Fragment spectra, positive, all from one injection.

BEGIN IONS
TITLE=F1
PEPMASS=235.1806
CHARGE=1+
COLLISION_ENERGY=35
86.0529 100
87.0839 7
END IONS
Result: Best ion formula, uncertain: C14H23N2O+. Much of the strong signal is not assigned to this ion. Observed at 55.0 min.

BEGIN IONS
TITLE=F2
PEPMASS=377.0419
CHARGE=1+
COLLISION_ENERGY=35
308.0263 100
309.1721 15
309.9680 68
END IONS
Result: Likely inorganic or metal-containing ion. A better scan would help confirm this. Observed at 55.0 min.

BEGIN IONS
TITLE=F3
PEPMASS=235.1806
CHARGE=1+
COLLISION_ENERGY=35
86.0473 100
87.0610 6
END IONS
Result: Best ion formula, uncertain: C14H23N2O+. Observed at 55.0 min.

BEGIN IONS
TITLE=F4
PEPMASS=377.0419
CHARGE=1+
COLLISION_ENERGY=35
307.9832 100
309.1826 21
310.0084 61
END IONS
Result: Likely inorganic or metal-containing ion. A better scan would help confirm this. Observed at 55.0 min.

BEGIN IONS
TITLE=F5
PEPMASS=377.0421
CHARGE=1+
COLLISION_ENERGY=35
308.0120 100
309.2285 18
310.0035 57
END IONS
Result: Likely inorganic or metal-containing ion. A better scan would help confirm this. Observed at 55.1 min.

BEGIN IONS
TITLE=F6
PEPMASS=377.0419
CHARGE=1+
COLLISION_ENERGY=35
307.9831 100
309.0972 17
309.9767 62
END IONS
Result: Likely inorganic or metal-containing ion. Observed at 55.1 min.

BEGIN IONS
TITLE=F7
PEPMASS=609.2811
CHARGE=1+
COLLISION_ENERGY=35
174.1567 4
195.0767 18 C9H11N2O3+
196.1550 6
236.1462 8
237.1770 4
365.2234 10
366.2654 15
368.1904 8 C15H30NO9+
369.2858 10
397.2575 56
398.2597 94
435.2899 4
436.2554 9
437.2170 13 C23H33O8+
448.2380 68
449.2168 100 C24H33O8+
577.2322 6
578.3198 37
592.2213 4
593.2090 3
END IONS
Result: [M+H]+ of C33H40N2O9; best candidate, uncertain: Reserpine, COC(=O)C1C2CC3c4[nH]c5cc(OC)ccc5c4CCN3CC2CC(OC(=O)c2cc(OC)c(OC)c(OC)c2)C1OC. A better scan would help confirm this. Observed at 55.1 min.
Candidates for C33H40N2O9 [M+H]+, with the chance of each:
0.52 Reserpine, COC(=O)C1C2CC3c4[nH]c5cc(OC)ccc5c4CCN3CC2CC(OC(=O)c2cc(OC)c(OC)c(OC)c2)C1OC
0.18 Methoserpidine, COC(=O)C1C2CC3c4[nH]c5ccc(OC)cc5c4CCN3CC2CC(OC(=O)c2cc(OC)c(OC)c(OC)c2)C1OC
0.03 COC(=O)C1=C(OC)C(OC(=O)c2cc(OC)c(OC)c(OC)c2)CC2CN3CCC4c5ccc(OC)cc5NC4C3CC12
0.27 other

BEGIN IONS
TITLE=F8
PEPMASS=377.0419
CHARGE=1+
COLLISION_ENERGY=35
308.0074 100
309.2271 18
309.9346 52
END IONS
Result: Likely inorganic or metal-containing ion. A better scan would help confirm this. Observed at 55.1 min.

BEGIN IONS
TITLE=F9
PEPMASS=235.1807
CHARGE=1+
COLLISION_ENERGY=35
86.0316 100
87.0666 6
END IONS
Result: Best ion formula, uncertain: C14H23N2O+. Much of the strong signal is not assigned to this ion. Observed at 55.2 min.

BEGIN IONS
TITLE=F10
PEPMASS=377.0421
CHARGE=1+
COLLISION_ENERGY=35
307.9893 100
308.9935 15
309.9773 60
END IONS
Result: Likely inorganic or metal-containing ion. A better scan would help confirm this. Observed at 55.2 min.

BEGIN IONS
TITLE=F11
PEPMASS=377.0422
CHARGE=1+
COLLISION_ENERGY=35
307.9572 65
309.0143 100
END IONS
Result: Likely inorganic or metal-containing ion. A better scan would help confirm this. Observed at 55.2 min.

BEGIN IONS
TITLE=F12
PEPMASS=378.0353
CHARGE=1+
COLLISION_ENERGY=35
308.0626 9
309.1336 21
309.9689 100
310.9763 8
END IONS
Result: Likely inorganic or metal-containing ion. A better scan would help confirm this. Observed at 55.3 min.

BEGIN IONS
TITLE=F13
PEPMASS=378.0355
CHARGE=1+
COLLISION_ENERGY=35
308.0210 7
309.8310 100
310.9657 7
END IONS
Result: Likely inorganic or metal-containing ion. A better scan would help confirm this. Observed at 55.4 min.

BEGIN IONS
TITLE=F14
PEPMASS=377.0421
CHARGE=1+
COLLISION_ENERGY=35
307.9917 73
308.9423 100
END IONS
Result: Likely inorganic or metal-containing ion. A better scan would help confirm this. Observed at 55.5 min.

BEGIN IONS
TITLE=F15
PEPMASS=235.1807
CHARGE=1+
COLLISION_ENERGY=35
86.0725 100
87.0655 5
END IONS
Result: Best ion formula, uncertain: C14H23N2O+. Observed at 55.5 min.

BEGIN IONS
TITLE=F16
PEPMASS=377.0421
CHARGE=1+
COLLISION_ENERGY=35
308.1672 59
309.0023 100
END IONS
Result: Likely inorganic or metal-containing ion. A better scan would help confirm this. Observed at 55.5 min.

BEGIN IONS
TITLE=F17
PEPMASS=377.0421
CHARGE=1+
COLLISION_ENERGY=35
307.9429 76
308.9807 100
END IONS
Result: Likely inorganic or metal-containing ion. A better scan would help confirm this. Observed at 55.6 min.

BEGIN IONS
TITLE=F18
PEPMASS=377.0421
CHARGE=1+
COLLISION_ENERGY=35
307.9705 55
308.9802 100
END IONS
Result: Likely inorganic or metal-containing ion. A better scan would help confirm this. Observed at 55.6 min.

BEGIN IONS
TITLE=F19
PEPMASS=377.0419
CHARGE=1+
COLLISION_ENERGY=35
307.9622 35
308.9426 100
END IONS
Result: Likely inorganic or metal-containing ion. A better scan would help confirm this. Observed at 55.7 min.

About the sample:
Listed for the study as a whole: Jatropha curcas, blank sample
Mass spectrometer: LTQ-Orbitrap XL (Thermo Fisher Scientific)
Sample metadata: tissue: fruit; organism: Jatropha curcas; isolate: KDRI2022_SE15_JC0002; dev stage: stage 2
Study: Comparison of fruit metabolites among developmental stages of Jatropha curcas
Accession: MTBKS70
